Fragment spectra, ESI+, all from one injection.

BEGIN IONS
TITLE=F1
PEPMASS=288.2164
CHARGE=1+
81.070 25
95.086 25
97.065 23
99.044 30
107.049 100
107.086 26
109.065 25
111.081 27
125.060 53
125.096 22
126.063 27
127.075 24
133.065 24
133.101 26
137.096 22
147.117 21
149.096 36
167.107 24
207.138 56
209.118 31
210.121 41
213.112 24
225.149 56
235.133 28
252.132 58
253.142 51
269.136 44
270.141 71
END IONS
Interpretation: Ion formula probably C15H30NO4+. This scan alone may not settle the call. Retention 2.3 min.
Fragment ions: m/z 81.070 C6H9+; m/z 95.086 C7H11+; m/z 97.065 C6H9O+; m/z 99.044 C5H7O2+; m/z 107.049 C7H7O+; m/z 107.086 C8H11+; m/z 109.065 C7H9O+; m/z 111.081 C7H11O+; m/z 125.060 C7H9O2+; m/z 125.096 C8H13O+; m/z 127.075 C7H11O2+; m/z 133.065 C9H9O+; m/z 133.101 C10H13+; m/z 137.096 C9H13O+; m/z 147.117 C11H15+; m/z 149.096 C10H13O+; m/z 207.138 C13H19O2+ (loss of C2H11NO2); m/z 225.149 C13H21O3+ (loss of C2H9NO)

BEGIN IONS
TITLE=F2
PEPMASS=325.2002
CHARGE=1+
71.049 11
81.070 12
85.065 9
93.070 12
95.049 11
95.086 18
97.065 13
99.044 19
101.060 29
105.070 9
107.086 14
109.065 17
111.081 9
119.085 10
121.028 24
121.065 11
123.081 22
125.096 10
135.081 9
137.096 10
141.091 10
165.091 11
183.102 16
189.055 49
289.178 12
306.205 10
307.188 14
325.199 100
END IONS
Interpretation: Ion formula C18H29O5+; adduct and structure open. Retention 2.6 min.
Fragment ions: m/z 71.049 C4H7O+; m/z 81.070 C6H9+; m/z 85.065 C5H9O+; m/z 93.070 C7H9+; m/z 95.049 C6H7O+; m/z 95.086 C7H11+; m/z 97.065 C6H9O+; m/z 99.044 C5H7O2+; m/z 101.060 C5H9O2+; m/z 105.070 C8H9+; m/z 107.086 C8H11+; m/z 109.065 C7H9O+; m/z 111.081 C7H11O+; m/z 119.085 C9H11+; m/z 121.028 C7H5O2+; m/z 121.065 C8H9O+; m/z 123.081 C8H11O+; m/z 125.096 C8H13O+; m/z 135.081 C9H11O+; m/z 137.096 C9H13O+; m/z 141.091 C8H13O2+; m/z 165.091 C10H13O2+; m/z 183.102 C10H15O3+; m/z 289.178 C18H25O3+ (loss of 2 H2O); m/z 325.199 C18H29O5+ precursor

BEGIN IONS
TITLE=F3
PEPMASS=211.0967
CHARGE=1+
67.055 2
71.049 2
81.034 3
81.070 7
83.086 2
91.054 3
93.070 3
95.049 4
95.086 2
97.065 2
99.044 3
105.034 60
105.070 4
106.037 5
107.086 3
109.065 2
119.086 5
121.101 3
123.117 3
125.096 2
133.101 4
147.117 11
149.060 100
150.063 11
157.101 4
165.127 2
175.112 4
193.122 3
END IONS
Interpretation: [M+H]+ of C11H14O4; a weak lead is 2-(2-Hydroxyethoxy)ethyl benzoate, O=C(OCCOCCO)c1ccccc1 or something close to it. Retention 2.8 min.
Structure candidates for C11H14O4 [M+H]+, most likely first: 2-(2-Hydroxyethoxy)ethyl benzoate, O=C(OCCOCCO)c1ccccc1, p=0.42; not listed, p=0.58
Fragment ions: m/z 81.070 C6H9+; m/z 105.034 C7H5O+; m/z 105.070 C8H9+; m/z 119.086 C9H11+ (loss of C2H4O4); m/z 133.101 C10H13+ (loss of CH2O4); m/z 149.060 C9H9O2+ (loss of C2H6O2)

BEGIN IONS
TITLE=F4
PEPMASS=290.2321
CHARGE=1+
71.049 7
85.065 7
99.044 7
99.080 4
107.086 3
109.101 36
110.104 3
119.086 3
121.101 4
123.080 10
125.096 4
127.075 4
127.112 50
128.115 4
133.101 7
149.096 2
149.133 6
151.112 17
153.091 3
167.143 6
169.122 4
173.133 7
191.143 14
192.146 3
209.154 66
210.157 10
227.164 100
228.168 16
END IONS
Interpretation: Likely formula C15H28O4 ([M+NH4]+, ion C15H32NO4+). Retention 2.2 min.
Fragment ions: m/z 71.049 C4H7O+; m/z 85.065 C5H9O+; m/z 99.044 C5H7O2+; m/z 109.101 C8H13+; m/z 121.101 C9H13+; m/z 123.080 C8H11O+; m/z 127.112 C8H15O+; m/z 133.101 C10H13+; m/z 149.133 C11H17+; m/z 151.112 C10H15O+; m/z 173.133 C13H17+; m/z 191.143 C13H19O+ (loss of C2H13NO3); m/z 209.154 C13H21O2+ (loss of C2H11NO2); m/z 227.164 C13H23O3+ (loss of C2H9NO)

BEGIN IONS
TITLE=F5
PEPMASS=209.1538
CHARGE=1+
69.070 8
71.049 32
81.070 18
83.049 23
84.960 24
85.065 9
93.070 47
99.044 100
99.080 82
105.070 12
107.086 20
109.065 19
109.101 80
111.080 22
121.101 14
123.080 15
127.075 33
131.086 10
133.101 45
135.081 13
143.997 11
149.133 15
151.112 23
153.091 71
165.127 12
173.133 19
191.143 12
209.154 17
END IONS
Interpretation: Likely formula C13H20O2 ([M+H]+, ion C13H21O2+). Retention 2.6 min.
Fragment ions: m/z 69.070 C5H9+; m/z 71.049 C4H7O+; m/z 81.070 C6H9+; m/z 83.049 C5H7O+; m/z 85.065 C5H9O+; m/z 93.070 C7H9+; m/z 99.044 C5H7O2+; m/z 99.080 C6H11O+; m/z 105.070 C8H9+; m/z 107.086 C8H11+; m/z 109.065 C7H9O+; m/z 109.101 C8H13+; m/z 111.080 C7H11O+ (loss of C6H10O); m/z 121.101 C9H13+ (loss of C4H8O2); m/z 123.080 C8H11O+ (loss of C5H10O); m/z 127.075 C7H11O2+ (loss of C6H10); m/z 131.086 C10H11+ (loss of C3H10O2); m/z 133.101 C10H13+ (loss of C3H8O2); m/z 135.081 C9H11O+ (loss of C4H10O); m/z 149.133 C11H17+ (loss of C2H4O2); m/z 151.112 C10H15O+ (loss of C3H6O); m/z 153.091 C9H13O2+ (loss of C4H8); m/z 165.127 C11H17O+ (loss of C2H4O); m/z 173.133 C13H17+ (loss of 2 H2O); m/z 191.143 C13H19O+ (loss of H2O); m/z 209.154 C13H21O2+ precursor

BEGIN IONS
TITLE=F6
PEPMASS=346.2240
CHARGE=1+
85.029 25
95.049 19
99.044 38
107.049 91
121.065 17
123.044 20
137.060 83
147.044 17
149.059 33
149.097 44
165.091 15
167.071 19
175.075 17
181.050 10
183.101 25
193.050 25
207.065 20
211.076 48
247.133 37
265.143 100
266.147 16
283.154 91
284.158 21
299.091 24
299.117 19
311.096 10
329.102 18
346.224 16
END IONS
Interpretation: Likely formula C17H28O6 ([M+NH4]+, ion C17H32NO6+). Retention 1.9 min.
Fragment ions: m/z 85.029 C4H5O2+; m/z 95.049 C6H7O+; m/z 99.044 C5H7O2+; m/z 107.049 C7H7O+; m/z 121.065 C8H9O+; m/z 123.044 C7H7O2+; m/z 137.060 C8H9O2+; m/z 147.044 C9H7O2+; m/z 149.059 C9H9O2+; m/z 149.097 C10H13O+; m/z 165.091 C10H13O2+; m/z 167.071 C9H11O3+; m/z 175.075 C11H11O2+; m/z 181.050 C9H9O4+; m/z 183.101 C10H15O3+; m/z 247.133 C15H19O3+ (loss of C2H13NO3); m/z 265.143 C15H21O4+ (loss of C2H11NO2); m/z 283.154 C15H23O5+ (loss of C2H9NO); m/z 346.224 C17H32NO6+ precursor

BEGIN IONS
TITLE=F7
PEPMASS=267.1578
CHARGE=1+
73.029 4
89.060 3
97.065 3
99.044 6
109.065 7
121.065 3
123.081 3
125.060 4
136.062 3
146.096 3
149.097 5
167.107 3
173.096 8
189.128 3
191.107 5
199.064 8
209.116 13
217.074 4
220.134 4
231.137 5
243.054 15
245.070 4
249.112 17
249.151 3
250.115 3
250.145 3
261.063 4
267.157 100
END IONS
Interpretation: Neutral losses: 2 H2O to 231.137. Low-mass fragments fit 146.096 C10H12N+, 89.060 C4H9O2+, 73.029 C3H5O2+. No confident formula. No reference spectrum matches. Retention 1.8 min.

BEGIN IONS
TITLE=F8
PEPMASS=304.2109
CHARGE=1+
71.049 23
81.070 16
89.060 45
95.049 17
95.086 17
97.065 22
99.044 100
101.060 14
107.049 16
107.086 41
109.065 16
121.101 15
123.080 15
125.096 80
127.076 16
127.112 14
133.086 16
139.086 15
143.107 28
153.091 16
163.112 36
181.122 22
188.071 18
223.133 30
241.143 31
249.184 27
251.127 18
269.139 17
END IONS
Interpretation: Ion formula probably C15H30NO5+. This scan alone may not settle the call. Retention 2.1 min.
Fragment ions: m/z 71.049 C4H7O+; m/z 81.070 C6H9+; m/z 89.060 C4H9O2+; m/z 95.049 C6H7O+; m/z 95.086 C7H11+; m/z 97.065 C6H9O+; m/z 99.044 C5H7O2+; m/z 101.060 C5H9O2+; m/z 107.049 C7H7O+; m/z 107.086 C8H11+; m/z 109.065 C7H9O+; m/z 121.101 C9H13+; m/z 123.080 C8H11O+; m/z 125.096 C8H13O+; m/z 127.076 C7H11O2+; m/z 127.112 C8H15O+; m/z 133.086 C6H13O3+; m/z 143.107 C8H15O2+; m/z 153.091 C9H13O2+; m/z 163.112 C11H15O+; m/z 223.133 C13H19O3+ (loss of C2H11NO2); m/z 241.143 C13H21O4+ (loss of C2H9NO)

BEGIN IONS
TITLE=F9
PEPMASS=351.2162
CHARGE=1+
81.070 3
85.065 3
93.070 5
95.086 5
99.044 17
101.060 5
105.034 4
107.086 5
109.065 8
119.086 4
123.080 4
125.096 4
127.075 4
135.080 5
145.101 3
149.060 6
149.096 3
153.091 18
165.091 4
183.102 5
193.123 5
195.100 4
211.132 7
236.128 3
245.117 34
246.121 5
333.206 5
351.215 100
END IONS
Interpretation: Ion formula C20H31O5+; adduct and structure open. This scan alone may not settle the call. Retention 2.6 min.
Fragment ions: m/z 81.070 C6H9+; m/z 85.065 C5H9O+; m/z 93.070 C7H9+; m/z 95.086 C7H11+; m/z 99.044 C5H7O2+; m/z 101.060 C5H9O2+; m/z 105.034 C7H5O+; m/z 107.086 C8H11+; m/z 109.065 C7H9O+; m/z 119.086 C9H11+; m/z 123.080 C8H11O+; m/z 125.096 C8H13O+; m/z 127.075 C7H11O2+; m/z 135.080 C9H11O+; m/z 145.101 C11H13+; m/z 149.060 C9H9O2+; m/z 149.096 C10H13O+; m/z 153.091 C9H13O2+; m/z 165.091 C10H13O2+; m/z 183.102 C10H15O3+; m/z 193.123 C12H17O2+; m/z 195.100 C11H15O3+; m/z 211.132 C12H19O3+; m/z 333.206 C20H29O4+ (loss of H2O); m/z 351.215 C20H31O5+ precursor

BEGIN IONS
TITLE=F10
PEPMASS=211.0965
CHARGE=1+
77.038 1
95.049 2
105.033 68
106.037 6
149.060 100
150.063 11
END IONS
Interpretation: [M+H]+ of C11H14O4; a weak lead is 2-(2-Hydroxyethoxy)ethyl benzoate, O=C(OCCOCCO)c1ccccc1 or something close to it. Likely class: Benzene and substituted derivatives. Retention 2.4 min.
Structure candidates for C11H14O4 [M+H]+, most likely first: 2-(2-Hydroxyethoxy)ethyl benzoate, O=C(OCCOCCO)c1ccccc1, p=0.22; not listed, p=0.78
Fragment ions: m/z 105.033 C7H5O+; m/z 149.060 C9H9O2+ (loss of C2H6O2)

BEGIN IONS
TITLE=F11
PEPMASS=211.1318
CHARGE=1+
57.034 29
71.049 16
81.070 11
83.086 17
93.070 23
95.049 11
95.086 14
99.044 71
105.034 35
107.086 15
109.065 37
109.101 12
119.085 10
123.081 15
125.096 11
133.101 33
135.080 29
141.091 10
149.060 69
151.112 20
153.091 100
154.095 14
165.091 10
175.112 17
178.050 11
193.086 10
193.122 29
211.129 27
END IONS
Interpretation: Likely formula C12H18O3 ([M+H]+, ion C12H19O3+). Retention 1.9 min.
Fragment ions: m/z 57.034 C3H5O+; m/z 71.049 C4H7O+; m/z 81.070 C6H9+; m/z 83.086 C6H11+; m/z 93.070 C7H9+; m/z 95.049 C6H7O+; m/z 95.086 C7H11+; m/z 99.044 C5H7O2+; m/z 105.034 C7H5O+; m/z 107.086 C8H11+; m/z 109.065 C7H9O+; m/z 109.101 C8H13+; m/z 119.085 C9H11+ (loss of C3H8O3); m/z 123.081 C8H11O+ (loss of C4H8O2); m/z 125.096 C8H13O+ (loss of C4H6O2); m/z 133.101 C10H13+ (loss of C2H6O3); m/z 135.080 C9H11O+ (loss of C3H8O2); m/z 141.091 C8H13O2+ (loss of C4H6O); m/z 149.060 C9H9O2+ (loss of C3H10O); m/z 151.112 C10H15O+ (loss of C2H4O2); m/z 153.091 C9H13O2+ (loss of C3H6O); m/z 165.091 C10H13O2+ (loss of C2H6O); m/z 175.112 C12H15O+ (loss of 2 H2O); m/z 193.122 C12H17O2+ (loss of H2O)

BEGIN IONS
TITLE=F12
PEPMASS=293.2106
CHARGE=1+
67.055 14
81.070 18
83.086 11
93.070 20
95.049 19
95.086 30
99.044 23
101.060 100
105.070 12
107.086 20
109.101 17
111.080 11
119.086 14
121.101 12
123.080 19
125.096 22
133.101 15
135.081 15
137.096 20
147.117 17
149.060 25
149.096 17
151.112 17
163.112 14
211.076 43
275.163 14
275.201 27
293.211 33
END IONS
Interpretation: Likely formula C18H28O3 ([M+H]+, ion C18H29O3+). Retention 2.6 min.
Fragment ions: m/z 67.055 C5H7+; m/z 81.070 C6H9+; m/z 83.086 C6H11+; m/z 93.070 C7H9+; m/z 95.049 C6H7O+; m/z 95.086 C7H11+; m/z 99.044 C5H7O2+; m/z 101.060 C5H9O2+; m/z 105.070 C8H9+; m/z 107.086 C8H11+; m/z 109.101 C8H13+; m/z 111.080 C7H11O+; m/z 119.086 C9H11+; m/z 121.101 C9H13+; m/z 123.080 C8H11O+; m/z 125.096 C8H13O+; m/z 133.101 C10H13+; m/z 135.081 C9H11O+; m/z 137.096 C9H13O+; m/z 147.117 C11H15+; m/z 149.060 C9H9O2+; m/z 149.096 C10H13O+; m/z 151.112 C10H15O+; m/z 163.112 C11H15O+; m/z 275.201 C18H27O2+ (loss of H2O); m/z 293.211 C18H29O3+ precursor

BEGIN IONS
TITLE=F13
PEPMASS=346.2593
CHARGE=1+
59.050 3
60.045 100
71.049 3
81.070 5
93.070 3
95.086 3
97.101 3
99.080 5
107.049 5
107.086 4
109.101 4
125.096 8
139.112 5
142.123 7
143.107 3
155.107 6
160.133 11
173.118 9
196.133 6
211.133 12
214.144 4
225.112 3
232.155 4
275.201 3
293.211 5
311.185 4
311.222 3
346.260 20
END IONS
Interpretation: Ion formula probably C18H36NO5+. This scan alone may not settle the call. Retention 2.5 min.
Fragment ions: m/z 81.070 C6H9+; m/z 99.080 C6H11O+; m/z 107.049 C7H7O+; m/z 107.086 C8H11+; m/z 125.096 C8H13O+; m/z 139.112 C9H15O+; m/z 155.107 C9H15O2+; m/z 160.133 C8H18NO2+; m/z 173.118 C9H17O3+; m/z 232.155 C11H22NO4+; m/z 293.211 C18H29O3+ (loss of 2 H2O + NH3); m/z 346.260 C18H36NO5+ precursor

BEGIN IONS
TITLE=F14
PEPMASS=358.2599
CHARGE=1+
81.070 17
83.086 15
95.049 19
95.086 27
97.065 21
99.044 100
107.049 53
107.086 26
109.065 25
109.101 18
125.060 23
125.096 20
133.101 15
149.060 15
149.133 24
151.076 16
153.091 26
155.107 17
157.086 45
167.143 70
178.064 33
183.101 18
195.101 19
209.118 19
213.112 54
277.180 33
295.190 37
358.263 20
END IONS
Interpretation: Ion formula probably C19H36NO5+. This scan alone may not settle the call. Retention 2.5 min.
Fragment ions: m/z 81.070 C6H9+; m/z 83.086 C6H11+; m/z 95.049 C6H7O+; m/z 95.086 C7H11+; m/z 97.065 C6H9O+; m/z 99.044 C5H7O2+; m/z 107.049 C7H7O+; m/z 107.086 C8H11+; m/z 109.065 C7H9O+; m/z 109.101 C8H13+; m/z 125.060 C7H9O2+; m/z 125.096 C8H13O+; m/z 133.101 C10H13+; m/z 149.060 C9H9O2+; m/z 149.133 C11H17+; m/z 151.076 C9H11O2+; m/z 153.091 C9H13O2+; m/z 155.107 C9H15O2+; m/z 157.086 C8H13O3+; m/z 167.143 C11H19O+; m/z 183.101 C10H15O3+; m/z 195.101 C11H15O3+; m/z 213.112 C11H17O4+; m/z 277.180 C17H25O3+ (loss of C2H11NO2); m/z 295.190 C17H27O4+ (loss of C2H9NO); m/z 358.263 C19H36NO5+ precursor

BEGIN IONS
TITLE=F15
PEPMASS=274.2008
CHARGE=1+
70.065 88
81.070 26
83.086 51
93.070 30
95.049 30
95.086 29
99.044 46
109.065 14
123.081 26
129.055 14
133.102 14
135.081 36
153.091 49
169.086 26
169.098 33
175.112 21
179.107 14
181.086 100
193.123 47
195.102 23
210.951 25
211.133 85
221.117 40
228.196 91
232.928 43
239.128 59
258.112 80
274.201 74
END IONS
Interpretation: Likely formula C14H28NO4 ([M]+, ion C14H28NO4+). This scan alone may not settle the call. Retention 1.9 min.
Structure candidates for C14H28NO4 [M]+, most likely first: 2-(8-carboxyoctanoyloxy)ethyl-trimethylazanium, C[N+](C)(C)CCOC(=O)CCCCCCCC(=O)O (in silico), p=0.10; not listed, p=0.90
Fragment ions: m/z 70.065 C4H8N+; m/z 81.070 C6H9+; m/z 83.086 C6H11+; m/z 93.070 C7H9+; m/z 95.049 C6H7O+; m/z 95.086 C7H11+; m/z 99.044 C5H7O2+; m/z 109.065 C7H9O+; m/z 123.081 C8H11O+; m/z 129.055 C6H9O3+; m/z 133.102 C10H13+; m/z 135.081 C9H11O+; m/z 175.112 C12H15O+ (loss of C2H13NO3); m/z 179.107 C11H15O2+ (loss of C3H13NO2); m/z 193.123 C12H17O2+ (loss of C2H11NO2); m/z 211.133 C12H19O3+ (loss of C2H9NO); m/z 228.196 C13H26NO2+ (loss of CH2O2); m/z 274.201 C14H28NO4+ precursor

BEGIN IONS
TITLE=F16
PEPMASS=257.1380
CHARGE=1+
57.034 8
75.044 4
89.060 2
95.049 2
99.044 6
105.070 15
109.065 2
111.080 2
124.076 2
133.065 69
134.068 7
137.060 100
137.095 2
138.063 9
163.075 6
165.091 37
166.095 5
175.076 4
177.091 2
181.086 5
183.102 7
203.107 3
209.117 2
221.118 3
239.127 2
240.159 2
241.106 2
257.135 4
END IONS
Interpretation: Tentatively 2-[4-(3-Hydroxypropyl)-2-methoxyphenoxy]-1,3-propanediol, COc1cc(CCCO)ccc1OC(CO)CO (C13H20O5, [M+H]+). Likely class: Phenol ethers. Retention 1.8 min.
Structure candidates for C13H20O5 [M+H]+, most likely first: 2-[4-(3-Hydroxypropyl)-2-methoxyphenoxy]-1,3-propanediol, COc1cc(CCCO)ccc1OC(CO)CO, p=0.63; not listed, p=0.37
Fragment ions: m/z 57.034 C3H5O+; m/z 99.044 C5H7O2+; m/z 105.070 C8H9+; m/z 133.065 C9H9O+; m/z 137.060 C8H9O2+; m/z 163.075 C10H11O2+ (loss of C3H10O3); m/z 165.091 C10H13O2+ (loss of C3H8O3); m/z 175.076 C11H11O2+ (loss of C2H10O3); m/z 181.086 C10H13O3+ (loss of C3H8O2); m/z 183.102 C10H15O3+ (loss of C3H6O2)

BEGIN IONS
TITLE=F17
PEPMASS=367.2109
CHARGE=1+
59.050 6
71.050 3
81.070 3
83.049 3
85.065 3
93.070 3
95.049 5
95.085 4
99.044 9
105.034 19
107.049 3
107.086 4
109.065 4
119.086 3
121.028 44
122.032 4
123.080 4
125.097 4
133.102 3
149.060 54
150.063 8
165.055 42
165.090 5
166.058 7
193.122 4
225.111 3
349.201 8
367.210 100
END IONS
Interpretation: Likely formula C20H30O6 ([M+H]+, ion C20H31O6+). Retention 2.6 min.
Fragment ions: m/z 59.050 C3H7O+; m/z 71.050 C4H7O+; m/z 81.070 C6H9+; m/z 83.049 C5H7O+; m/z 85.065 C5H9O+; m/z 93.070 C7H9+; m/z 95.049 C6H7O+; m/z 95.085 C7H11+; m/z 99.044 C5H7O2+; m/z 105.034 C7H5O+; m/z 107.049 C7H7O+; m/z 107.086 C8H11+; m/z 109.065 C7H9O+; m/z 119.086 C9H11+; m/z 121.028 C7H5O2+; m/z 123.080 C8H11O+; m/z 125.097 C8H13O+; m/z 133.102 C10H13+; m/z 149.060 C9H9O2+; m/z 165.055 C9H9O3+; m/z 193.122 C12H17O2+; m/z 225.111 C12H17O4+; m/z 349.201 C20H29O5+ (loss of H2O); m/z 367.210 C20H31O6+ precursor

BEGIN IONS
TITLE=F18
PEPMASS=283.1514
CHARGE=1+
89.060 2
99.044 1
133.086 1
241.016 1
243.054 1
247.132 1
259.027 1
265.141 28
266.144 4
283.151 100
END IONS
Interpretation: Likely formula C13H24O5 ([M+Na]+, ion C13H24NaO5+). Retention 1.9 min.
Fragment ions: m/z 89.060 C4H9O2+; m/z 133.086 C6H13O3+; m/z 265.141 C13H22NaO4+ (loss of H2O); m/z 283.151 C13H24NaO5+ precursor

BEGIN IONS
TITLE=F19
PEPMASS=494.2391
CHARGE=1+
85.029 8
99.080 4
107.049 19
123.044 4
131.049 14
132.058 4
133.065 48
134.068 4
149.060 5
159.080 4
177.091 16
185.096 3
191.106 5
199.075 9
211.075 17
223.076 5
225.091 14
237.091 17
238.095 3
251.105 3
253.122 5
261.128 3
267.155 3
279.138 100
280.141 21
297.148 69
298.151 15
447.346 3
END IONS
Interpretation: Likely formula C25H32O9 ([M+NH4]+, ion C25H36NO9+). Retention 2.1 min.
Fragment ions: m/z 85.029 C4H5O2+; m/z 107.049 C7H7O+; m/z 131.049 C9H7O+; m/z 133.065 C9H9O+; m/z 149.060 C9H9O2+; m/z 177.091 C11H13O2+; m/z 191.106 C12H15O2+; m/z 199.075 C13H11O2+; m/z 211.075 C14H11O2+; m/z 223.076 C15H11O2+; m/z 225.091 C15H13O2+; m/z 237.091 C16H13O2+; m/z 253.122 C17H17O2+; m/z 297.148 C19H21O3+

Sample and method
Organism: Homo sapiens
Acquired on: Q Exactive
This injection: extract: ethanol-water (9:1); material: feces; time: day 5; method: C18 reverse phase, positive ESI, Q Exactive
Tags: SEED, untargeted metabolomics, fecal
Accession: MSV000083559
